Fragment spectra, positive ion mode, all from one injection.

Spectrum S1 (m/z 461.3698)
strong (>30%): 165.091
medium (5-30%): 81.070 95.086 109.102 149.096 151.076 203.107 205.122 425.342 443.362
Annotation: Small ions: 149.096 C10H13O+, 109.102 C8H13+, 95.086 C7H11+, 81.070 C6H9+. Candidate ion formulas, none certain: C23H49N4O5+ (94% of fragment height). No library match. Elutes at 9.9 min.

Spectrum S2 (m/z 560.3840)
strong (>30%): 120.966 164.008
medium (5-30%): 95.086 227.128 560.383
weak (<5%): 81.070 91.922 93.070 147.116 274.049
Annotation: [M+Na]+ of C31H56NO4P, probably CCC(CCC(C)C1CCC2C3CC=C4CC(OP(=O)(O)OCCN)CCC4(C)C3CCC12C)C(C)C. Class: Steroids and steroid derivatives. This ion alone may not settle the call. (p = 0.71). Elutes at 9.9 min.

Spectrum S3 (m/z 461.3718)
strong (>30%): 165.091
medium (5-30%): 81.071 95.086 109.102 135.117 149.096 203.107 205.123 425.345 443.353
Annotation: Small ions: 149.096 C10H13O+, 135.117 C10H15+, 109.102 C8H13+, 95.086 C7H11+, 81.071 C6H9+. No formula scored well. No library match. Elutes at 10.0 min.

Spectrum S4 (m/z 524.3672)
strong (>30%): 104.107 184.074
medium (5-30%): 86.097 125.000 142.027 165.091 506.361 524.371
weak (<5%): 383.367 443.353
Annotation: Small ions: 104.107 C5H14NO+, 86.097 C5H12N+. Often a marker: 104.107 (choline); isomers are possible. No formula scored well. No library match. Elutes at 10.1 min.

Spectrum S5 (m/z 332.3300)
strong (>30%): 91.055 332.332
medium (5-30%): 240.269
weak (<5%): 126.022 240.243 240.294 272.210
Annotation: [M]+ of C23H42N; a weak lead is Benzyl-dimethyl-tetradecylammonium, CCCCCCCCCCCCCC[N+](C)(C)Cc1ccccc1 or something close to it. (p = 0.68). Elutes at 10.1 min.
Chance of each structure for C23H42N [M]+: 68% Benzyl-dimethyl-tetradecylammonium, CCCCCCCCCCCCCC[N+](C)(C)Cc1ccccc1; 32% none of these

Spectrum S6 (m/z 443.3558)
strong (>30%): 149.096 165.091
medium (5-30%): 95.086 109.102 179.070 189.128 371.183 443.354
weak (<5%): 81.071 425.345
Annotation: Small ions: 149.096 C10H13O+, 109.102 C8H13+, 95.086 C7H11+. Candidate ion formulas, none certain: C26H51O3S+ (87% of fragment height). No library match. Elutes at 10.2 min.

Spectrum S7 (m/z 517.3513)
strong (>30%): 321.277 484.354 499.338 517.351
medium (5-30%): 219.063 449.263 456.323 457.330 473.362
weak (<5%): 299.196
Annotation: Neutral losses: CO2 to 473.362, C2H4O2 to 457.330. Likely formula C29H50O6 ([M+Na]+, ion C29H50NaO6+). (p = 0.75). Elutes at 10.2 min.

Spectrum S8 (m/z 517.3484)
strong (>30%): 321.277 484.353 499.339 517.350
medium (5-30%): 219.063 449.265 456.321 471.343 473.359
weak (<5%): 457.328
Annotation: Neutral losses: H2O to 499.339, CO2 to 473.359, CH2O2 to 471.343. Likely formula C29H50O6 ([M+Na]+, ion C29H50NaO6+). (p = 0.75). Elutes at 10.2 min.

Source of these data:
Sample origin: Mus musculus
MS platform: Q Exactive
Study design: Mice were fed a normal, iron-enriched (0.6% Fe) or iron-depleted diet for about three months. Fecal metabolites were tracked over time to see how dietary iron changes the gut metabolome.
Material: feces
Time: day 75
Treatment: iron-deficient diet
Method: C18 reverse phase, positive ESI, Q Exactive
Health: healthy
Extract: methanol-water (4:1)
Project: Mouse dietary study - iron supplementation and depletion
Tags: Dietary study, iron, metals
